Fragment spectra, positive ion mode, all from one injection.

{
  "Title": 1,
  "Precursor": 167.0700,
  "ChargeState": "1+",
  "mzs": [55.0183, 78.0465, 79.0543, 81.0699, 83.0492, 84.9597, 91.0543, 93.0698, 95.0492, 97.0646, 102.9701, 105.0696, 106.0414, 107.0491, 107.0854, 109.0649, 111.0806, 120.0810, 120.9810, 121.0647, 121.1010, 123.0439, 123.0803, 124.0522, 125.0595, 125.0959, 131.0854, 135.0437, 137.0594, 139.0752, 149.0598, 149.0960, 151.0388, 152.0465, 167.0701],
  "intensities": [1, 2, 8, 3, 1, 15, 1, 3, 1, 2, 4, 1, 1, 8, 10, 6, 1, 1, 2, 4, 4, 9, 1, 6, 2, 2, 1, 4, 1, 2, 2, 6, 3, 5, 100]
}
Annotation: C9H11O3+; most likely C9H10O3 as [M+H]+. No structure assigned. RT 175 s.
Assigned peaks: 167.0701: precursor | 152.0465: C8H8O3+• | 151.0388: C8H7O3+ | 149.0598: C9H9O2+ | 139.0752: C8H11O2+ | 137.0594: C8H9O2+ | 135.0437: C8H7O2+ | 125.0595: C7H9O2+ | 124.0522: C7H8O2+• | 123.0439: C7H7O2+ | 121.0647: C8H9O+ | 111.0806: C7H11O+ | 109.0649: C7H9O+ | 107.0491: C7H7O+ | 105.0696: C8H9+ | 97.0646: C6H9O+ | 95.0492: C6H7O+ | 93.0698: C7H9+ | 91.0543: C7H7+ | 83.0492: C5H7O+ | 81.0699: C6H9+ | 79.0543: C6H7+ | 78.0465: C6H6+• | 55.0183: C3H3O+

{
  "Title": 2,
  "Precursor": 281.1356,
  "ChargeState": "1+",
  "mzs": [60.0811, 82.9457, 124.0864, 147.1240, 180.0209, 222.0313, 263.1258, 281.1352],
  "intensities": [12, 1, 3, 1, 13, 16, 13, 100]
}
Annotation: Ion formula probably C13H22NaO5+. A better scan would help confirm this. RT 164 s.

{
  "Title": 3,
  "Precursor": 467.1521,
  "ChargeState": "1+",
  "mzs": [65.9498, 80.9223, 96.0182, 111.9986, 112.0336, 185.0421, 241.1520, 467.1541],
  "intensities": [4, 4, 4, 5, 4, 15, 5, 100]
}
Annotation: Ion formula probably C20H28NaO11+. A better scan would help confirm this. RT 165 s.

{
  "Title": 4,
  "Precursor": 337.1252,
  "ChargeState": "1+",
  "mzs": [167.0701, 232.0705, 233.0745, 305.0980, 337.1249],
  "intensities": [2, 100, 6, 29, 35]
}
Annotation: C15H22NaO7+; most likely C15H22O7 as [M+Na]+. No structure assigned. RT 171 s.
Assigned peaks: 337.1249: precursor | 232.0705: C11H13NaO4+•
Structure candidates for C15H22O7 [M+Na]+, most likely first: COc1cc(C=CCO)cc(OC)c1OC(CO)C(O)CO (in silico) 0.18 | none of these 0.82

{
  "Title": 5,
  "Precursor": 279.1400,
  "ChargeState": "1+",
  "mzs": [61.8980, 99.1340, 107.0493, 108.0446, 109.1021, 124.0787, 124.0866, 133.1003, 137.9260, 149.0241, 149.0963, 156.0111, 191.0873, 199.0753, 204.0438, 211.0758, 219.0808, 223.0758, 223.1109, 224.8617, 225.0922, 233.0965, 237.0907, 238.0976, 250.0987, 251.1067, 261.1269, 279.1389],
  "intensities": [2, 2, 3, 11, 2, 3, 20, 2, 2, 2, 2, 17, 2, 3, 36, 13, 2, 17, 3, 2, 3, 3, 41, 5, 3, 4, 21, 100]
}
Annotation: Ion formula probably C19H19O2+. RT 177 s.
Assigned peaks: 279.1389: precursor | 261.1269: C19H17O+ | 251.1067: C17H15O2+ | 237.0907: C16H13O2+ | 233.0965: C17H13O+ | 223.1109: C16H15O+ | 223.0758: C15H11O2+ | 219.0808: C16H11O+ | 211.0758: C14H11O2+ | 199.0753: C13H11O2+ | 149.0963: C10H13O+ | 133.1003: C10H13+ | 109.1021: C8H13+ | 107.0493: C7H7O+

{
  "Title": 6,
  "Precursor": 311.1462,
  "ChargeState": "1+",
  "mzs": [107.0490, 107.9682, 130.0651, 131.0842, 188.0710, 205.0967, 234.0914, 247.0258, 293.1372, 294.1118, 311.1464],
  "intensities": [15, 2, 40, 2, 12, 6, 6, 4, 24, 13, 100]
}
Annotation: Ion formula C14H24NaO6+; adduct and structure open. A better scan would help confirm this. RT 162 s.

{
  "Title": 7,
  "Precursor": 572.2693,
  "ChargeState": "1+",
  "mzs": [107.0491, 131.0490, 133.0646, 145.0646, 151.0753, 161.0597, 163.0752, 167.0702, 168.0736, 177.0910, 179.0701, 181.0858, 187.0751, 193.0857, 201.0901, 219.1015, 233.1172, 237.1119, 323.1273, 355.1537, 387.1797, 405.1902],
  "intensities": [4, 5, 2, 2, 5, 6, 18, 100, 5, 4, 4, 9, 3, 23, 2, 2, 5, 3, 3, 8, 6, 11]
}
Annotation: [M+NH4]+ of C27H38O12; a weak lead is Ssioriside, COc1cc(CC(CO)C(COC2OCC(O)C(O)C2O)Cc2cc(OC)c(O)c(OC)c2)cc(OC)c1O or something close to it. Likely class: Lignan glycosides. RT 188 s.
Assigned peaks: 405.1902: C22H29O7+ | 233.1172: C14H17O3+ | 193.0857: C11H13O3+ | 181.0858: C10H13O3+ | 179.0701: C10H11O3+ | 167.0702: C9H11O3+ | 163.0752: C10H11O2+ | 161.0597: C10H9O2+ | 151.0753: C9H11O2+ | 131.0490: C9H7O+
Structure candidates for C27H38O12 [M+NH4]+, most likely first: Ssioriside, COc1cc(CC(CO)C(COC2OCC(O)C(O)C2O)Cc2cc(OC)c(O)c(OC)c2)cc(OC)c1O 0.69 | none of these 0.31

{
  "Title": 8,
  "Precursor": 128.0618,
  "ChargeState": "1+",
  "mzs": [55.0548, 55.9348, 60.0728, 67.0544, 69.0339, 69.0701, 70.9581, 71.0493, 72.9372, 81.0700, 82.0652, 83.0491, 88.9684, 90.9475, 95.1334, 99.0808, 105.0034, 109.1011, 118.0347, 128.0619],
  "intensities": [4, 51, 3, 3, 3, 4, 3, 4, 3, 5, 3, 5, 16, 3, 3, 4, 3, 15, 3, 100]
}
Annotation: Fragments with one fitting formula: 67.0544 C5H7+. Formula: undetermined. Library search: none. RT 170 s.

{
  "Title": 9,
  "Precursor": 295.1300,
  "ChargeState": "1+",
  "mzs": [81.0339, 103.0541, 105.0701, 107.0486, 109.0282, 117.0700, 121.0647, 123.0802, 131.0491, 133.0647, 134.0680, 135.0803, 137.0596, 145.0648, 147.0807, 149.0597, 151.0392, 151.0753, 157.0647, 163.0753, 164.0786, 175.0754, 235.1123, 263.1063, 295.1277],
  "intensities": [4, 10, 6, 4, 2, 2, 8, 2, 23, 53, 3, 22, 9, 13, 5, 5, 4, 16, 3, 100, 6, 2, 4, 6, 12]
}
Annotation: Ion formula probably C19H19O3+. RT 185 s.
Assigned peaks: 263.1063: C18H15O2+ | 235.1123: C17H15O+ | 163.0753: C10H11O2+ | 151.0753: C9H11O2+ | 149.0597: C9H9O2+ | 147.0807: C10H11O+ | 145.0648: C10H9O+ | 137.0596: C8H9O2+ | 135.0803: C9H11O+ | 133.0647: C9H9O+ | 131.0491: C9H7O+ | 121.0647: C8H9O+ | 107.0486: C7H7O+ | 105.0701: C8H9+ | 103.0541: C8H7+ | 81.0339: C5H5O+

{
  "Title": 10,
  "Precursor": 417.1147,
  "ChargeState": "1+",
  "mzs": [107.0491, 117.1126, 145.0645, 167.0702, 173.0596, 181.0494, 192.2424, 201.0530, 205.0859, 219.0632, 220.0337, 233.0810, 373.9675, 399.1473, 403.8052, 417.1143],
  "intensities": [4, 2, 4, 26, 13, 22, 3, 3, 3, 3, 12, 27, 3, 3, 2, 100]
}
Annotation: C19H22NaO9+; most likely C19H22O9 as [M+Na]+. No structure assigned. RT 178 s.
Assigned peaks: 417.1143: precursor | 233.0810: C13H13O4+ | 220.0337: C9H9NaO5+• | 219.0632: C10H12NaO4+ | 205.0859: C12H13O3+ | 201.0530: C10H10NaO3+ | 181.0494: C9H9O4+ | 173.0596: C11H9O2+ | 167.0702: C9H11O3+ | 145.0645: C10H9O+ | 107.0491: C7H7O+
Structure candidates for C19H22O9 [M+Na]+, most likely first: COc1cc(C(O)C(CO)Oc2c(OC)cc(C(=O)O)cc2OC)ccc1O 0.34 | none of these 0.66

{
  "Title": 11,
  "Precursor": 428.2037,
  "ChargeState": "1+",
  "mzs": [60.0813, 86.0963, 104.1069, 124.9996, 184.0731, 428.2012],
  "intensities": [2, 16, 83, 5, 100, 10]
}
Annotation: Likely the lipid LPC 9:1;O2 (C17H34NO9P, [M+H]+). RT 159 s.
Assigned peaks: 428.2012: precursor | 184.0731: C5H15NO4P+ | 124.9996: C2H6O4P+ | 104.1069: C5H14NO+ | 86.0963: C5H12N+

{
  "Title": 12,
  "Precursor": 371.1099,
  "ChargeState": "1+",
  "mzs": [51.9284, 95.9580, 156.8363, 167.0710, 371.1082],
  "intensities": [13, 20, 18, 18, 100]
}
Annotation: Ion formula probably C18H20NaO7+. Another ion of the same compound would help confirm this. RT 176 s.

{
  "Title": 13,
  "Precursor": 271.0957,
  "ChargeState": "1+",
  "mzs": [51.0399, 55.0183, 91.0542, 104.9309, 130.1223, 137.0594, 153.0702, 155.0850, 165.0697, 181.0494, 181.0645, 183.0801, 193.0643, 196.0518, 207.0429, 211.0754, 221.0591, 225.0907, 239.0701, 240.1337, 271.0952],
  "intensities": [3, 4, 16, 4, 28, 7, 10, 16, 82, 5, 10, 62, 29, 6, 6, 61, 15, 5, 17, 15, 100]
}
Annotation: [M+H]+ of C16H14O4; a weak lead is COc1cc(C=Cc2ccc(O)c(C=O)c2)ccc1O or something close to it. RT 158 s.
Assigned peaks: 271.0952: precursor | 239.0701: C15H11O3+ | 225.0907: C15H13O2+ | 221.0591: C15H9O2+ | 211.0754: C14H11O2+ | 193.0643: C14H9O+ | 183.0801: C13H11O+ | 181.0645: C13H9O+ | 181.0494: C9H9O4+ | 165.0697: C13H9+ | 155.0850: C12H11+ | 153.0702: C12H9+ | 137.0594: C8H9O2+ | 91.0542: C7H7+ | 55.0183: C3H3O+
Structure candidates for C16H14O4 [M+H]+, most likely first: COc1cc(C=Cc2ccc(O)c(C=O)c2)ccc1O 0.34 | COc1cc(C=Cc2ccc(O)cc2)cc(C=O)c1O (in silico) 0.03 | none of these 0.63

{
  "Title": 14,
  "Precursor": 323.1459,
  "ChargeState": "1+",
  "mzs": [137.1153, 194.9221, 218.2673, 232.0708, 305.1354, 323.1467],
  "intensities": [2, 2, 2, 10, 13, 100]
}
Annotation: Ion formula probably C15H24NaO6+. RT 160 s.
Assigned peaks: 323.1467: precursor | 305.1354: C15H22NaO5+

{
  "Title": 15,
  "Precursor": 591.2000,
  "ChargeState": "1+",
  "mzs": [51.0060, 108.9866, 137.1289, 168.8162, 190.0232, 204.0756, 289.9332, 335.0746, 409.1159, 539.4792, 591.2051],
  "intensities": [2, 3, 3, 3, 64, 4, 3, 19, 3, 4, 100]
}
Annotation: Ion formula probably C27H36NaO13+. RT 192 s.
Assigned peaks: 591.2051: precursor | 190.0232: C8H7NaO4+•

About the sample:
Organism: Homo sapiens
MS platform: Q Exactive
Study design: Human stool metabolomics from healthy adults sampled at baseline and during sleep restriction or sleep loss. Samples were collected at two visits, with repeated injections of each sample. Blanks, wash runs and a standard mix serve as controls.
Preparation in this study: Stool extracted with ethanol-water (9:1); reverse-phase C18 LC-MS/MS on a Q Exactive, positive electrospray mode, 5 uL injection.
Run details: time: visit 1; treatment: sleep restriction/sleep loss; material: stool; method: C18 reverse phase, positive mode, Q Exactive; extract: ethanol-water (9:1)
Study: ONR Primary - Stool
Keywords: metabolomics, GNPS, Humans, Sleep
